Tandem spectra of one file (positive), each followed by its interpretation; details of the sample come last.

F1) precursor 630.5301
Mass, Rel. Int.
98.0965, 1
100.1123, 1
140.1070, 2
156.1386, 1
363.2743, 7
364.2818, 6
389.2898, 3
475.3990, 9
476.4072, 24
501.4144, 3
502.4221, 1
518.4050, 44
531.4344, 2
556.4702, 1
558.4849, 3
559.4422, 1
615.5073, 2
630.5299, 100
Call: Likely inorganic or metal-containing ion. This scan alone may not settle the call. Confidence 0.76. RT 34.4 min.

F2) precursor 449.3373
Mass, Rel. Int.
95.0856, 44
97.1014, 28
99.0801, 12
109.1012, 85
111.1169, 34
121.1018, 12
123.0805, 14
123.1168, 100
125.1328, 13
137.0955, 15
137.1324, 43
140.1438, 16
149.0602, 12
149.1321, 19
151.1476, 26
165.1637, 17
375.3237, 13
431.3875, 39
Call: Ranked ion formulas (unconfirmed): C26H45N2O4+, score 0.56. Top candidate: [M+H]+ of C26H44N2O4. Under C26H45N2O4+: assigned ions: 165.1637 C12H21+, 151.1476 C11H19+, 149.1321 C11H17+, 149.0602 C9H9O2+, 140.1438 C9H18N+, 137.1324 C10H17+, 137.0955 C9H13O+, 125.1328 C9H17+, 123.1168 C9H15+, 123.0805 C8H11O+, 121.1018 C9H13+, 111.1169 C8H15+, 109.1012 C8H13+, 99.0801 C6H11O+, 97.1014 C7H13+, 95.0856 C7H11+. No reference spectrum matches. RT 34.8 min.

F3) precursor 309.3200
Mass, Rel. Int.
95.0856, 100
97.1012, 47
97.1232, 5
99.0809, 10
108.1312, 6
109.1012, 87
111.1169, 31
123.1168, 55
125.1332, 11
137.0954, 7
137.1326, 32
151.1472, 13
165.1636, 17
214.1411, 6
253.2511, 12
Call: Fragments with one fitting formula: 109.1012 C8H13+, 97.1012 C7H13+, 95.0856 C7H11+. No confident formula. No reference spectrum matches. RT 34.5 min.

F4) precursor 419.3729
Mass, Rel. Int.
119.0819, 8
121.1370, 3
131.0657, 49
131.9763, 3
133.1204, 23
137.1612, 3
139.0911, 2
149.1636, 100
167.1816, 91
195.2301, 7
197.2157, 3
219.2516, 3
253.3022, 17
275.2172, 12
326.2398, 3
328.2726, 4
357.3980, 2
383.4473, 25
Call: Ion formula C24H51O5+; adduct and structure open. This scan alone may not settle the call. Some main peaks are unassigned, so the spectrum may be mixed. RT 34.8 min.

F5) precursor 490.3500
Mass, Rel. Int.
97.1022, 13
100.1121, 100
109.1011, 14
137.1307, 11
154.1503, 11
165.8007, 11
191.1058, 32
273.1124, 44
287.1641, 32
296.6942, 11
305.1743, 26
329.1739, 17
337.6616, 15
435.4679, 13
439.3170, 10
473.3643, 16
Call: Fragments with one fitting formula: 109.1011 C8H13+, 100.1121 C6H14N+, 97.1022 C7H13+. No confident formula. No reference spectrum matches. RT 34.3 min.

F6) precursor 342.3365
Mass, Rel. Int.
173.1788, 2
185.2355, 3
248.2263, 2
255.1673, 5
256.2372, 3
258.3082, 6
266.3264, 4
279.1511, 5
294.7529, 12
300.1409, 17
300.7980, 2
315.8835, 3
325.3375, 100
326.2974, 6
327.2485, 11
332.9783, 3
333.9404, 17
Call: Ion formula C21H44NO2+; adduct and structure open. This scan alone may not settle the call. Some main peaks are unassigned, so the spectrum may be mixed. RT 33.5 min.

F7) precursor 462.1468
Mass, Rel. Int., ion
95.0857, 44, C7H11+
107.0849, 27, C8H11+
109.1010, 46, C8H13+
111.1173, 28, C8H15+
121.1011, 23, C9H13+
123.1170, 58, C9H15+
125.0585, 19, C7H9O2+
125.0960, 20, C8H13O+
137.1324, 22, C10H17+
149.0594, 22, C9H9O2+
163.1472, 31, C12H19+
209.1537, 24, C13H21O2+
247.7191, 19, 
341.0176, 41, 
359.0285, 100, 
388.3207, 62, 
429.0929, 35, 
443.3883, 26, 
Call: Best ion formula, uncertain: C22H30ClNNaO4S+. Confidence 0.58. RT 33.6 min.
Structure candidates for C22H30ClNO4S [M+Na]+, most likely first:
  Cc1cc(Cl)ccc1S(=O)(=O)NCC1C2CCC(CC2)C1C=CCCCC(=O)O: 0.38
  none of these: 0.62

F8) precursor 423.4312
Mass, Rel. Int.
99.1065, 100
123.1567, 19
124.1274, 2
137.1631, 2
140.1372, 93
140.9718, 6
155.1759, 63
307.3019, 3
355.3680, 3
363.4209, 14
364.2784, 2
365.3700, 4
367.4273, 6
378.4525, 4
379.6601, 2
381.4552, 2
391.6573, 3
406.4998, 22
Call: Best ion formula, uncertain: C27H55N2O+. This scan alone may not settle the call. Some main peaks are unassigned, so the spectrum may be mixed. RT 34.4 min.

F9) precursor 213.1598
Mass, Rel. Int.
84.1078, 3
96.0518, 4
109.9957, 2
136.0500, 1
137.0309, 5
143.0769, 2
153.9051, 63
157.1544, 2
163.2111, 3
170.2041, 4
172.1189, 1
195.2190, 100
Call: Ion formula C11H21N2O2+; adduct and structure open. This scan alone may not settle the call. Some main peaks are unassigned, so the spectrum may be mixed. RT 34.6 min.

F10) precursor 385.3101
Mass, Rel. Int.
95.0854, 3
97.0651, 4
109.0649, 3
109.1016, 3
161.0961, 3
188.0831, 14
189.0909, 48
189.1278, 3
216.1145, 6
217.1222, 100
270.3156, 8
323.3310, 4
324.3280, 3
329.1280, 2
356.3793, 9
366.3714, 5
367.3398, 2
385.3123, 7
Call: Ranked ion formulas (unconfirmed): C26H41O2+, score 0.55. Under C26H41O2+: fragment formulas: 217.1222 C14H17O2+, 189.0909 C12H13O2+. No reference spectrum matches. RT 33.5 min.

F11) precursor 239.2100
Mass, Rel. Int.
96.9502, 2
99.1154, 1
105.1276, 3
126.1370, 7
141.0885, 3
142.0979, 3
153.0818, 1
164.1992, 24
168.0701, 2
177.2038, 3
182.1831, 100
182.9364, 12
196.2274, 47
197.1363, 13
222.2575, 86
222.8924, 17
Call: Ion formula C14H27N2O+; adduct and structure open. This scan alone may not settle the call. Some main peaks are unassigned, so the spectrum may be mixed. RT 34.1 min.

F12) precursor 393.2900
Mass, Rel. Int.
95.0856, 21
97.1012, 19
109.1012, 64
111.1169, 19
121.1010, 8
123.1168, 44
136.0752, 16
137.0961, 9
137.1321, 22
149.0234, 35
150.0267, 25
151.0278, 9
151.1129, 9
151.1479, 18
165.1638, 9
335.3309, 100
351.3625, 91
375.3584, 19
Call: Fragments with one fitting formula: 165.1638 C12H21+, 151.1479 C11H19+, 151.1129 C10H15O+, 137.1321 C10H17+, 123.1168 C9H15+, 121.1010 C9H13+, 111.1169 C8H15+, 109.1012 C8H13+, 97.1012 C7H13+, 95.0856 C7H11+. No confident formula. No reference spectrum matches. RT 33.9 min.

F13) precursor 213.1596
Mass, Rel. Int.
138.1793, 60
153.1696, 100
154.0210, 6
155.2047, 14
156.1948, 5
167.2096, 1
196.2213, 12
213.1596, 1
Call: Ion formula C11H21N2O2+; adduct and structure open. This scan alone may not settle the call. Some main peaks are unassigned, so the spectrum may be mixed. RT 33.5 min.

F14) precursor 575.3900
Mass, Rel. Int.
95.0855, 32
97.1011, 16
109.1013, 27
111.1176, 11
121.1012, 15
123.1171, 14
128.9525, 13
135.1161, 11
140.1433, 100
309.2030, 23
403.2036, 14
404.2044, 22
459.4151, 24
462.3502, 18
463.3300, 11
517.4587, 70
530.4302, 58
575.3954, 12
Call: Fragments with one fitting formula: 140.1433 C9H18N+, 123.1171 C9H15+, 121.1012 C9H13+, 111.1176 C8H15+, 109.1013 C8H13+, 97.1011 C7H13+, 95.0855 C7H11+. No confident formula. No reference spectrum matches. RT 33.4 min.

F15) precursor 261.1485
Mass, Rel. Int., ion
107.0853, 24, C8H11+
121.1010, 44, C9H13+
123.1160, 18, C9H15+
135.0804, 100, C9H11O+
135.1172, 26, C10H15+
149.0601, 20, C9H9O2+
149.0965, 20, C10H13O+
149.1314, 17, C11H17+
162.1290, 18, 
163.1495, 18, 
177.0919, 17, C11H13O2+ (loss of C5H8O)
177.1630, 18, C13H21+ (loss of C3O3)
187.1104, 23, 
202.1564, 14, 
203.1426, 15, C14H19O+ (loss of C2H2O2)
204.1740, 44, 
205.1219, 38, C13H17O2+ (loss of C3H4O)
243.2122, 14, 
Call: Best ion formula, uncertain: C16H21O3+. Confidence 0.79. RT 34.1 min.

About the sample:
Species: Homo sapiens
Instrument: LTQ Orbitrap Velos
Time: 12 h
Method: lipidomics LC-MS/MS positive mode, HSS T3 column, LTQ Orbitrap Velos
Material: primary human airway epithelial cells
Treatment: mock infection
Dataset: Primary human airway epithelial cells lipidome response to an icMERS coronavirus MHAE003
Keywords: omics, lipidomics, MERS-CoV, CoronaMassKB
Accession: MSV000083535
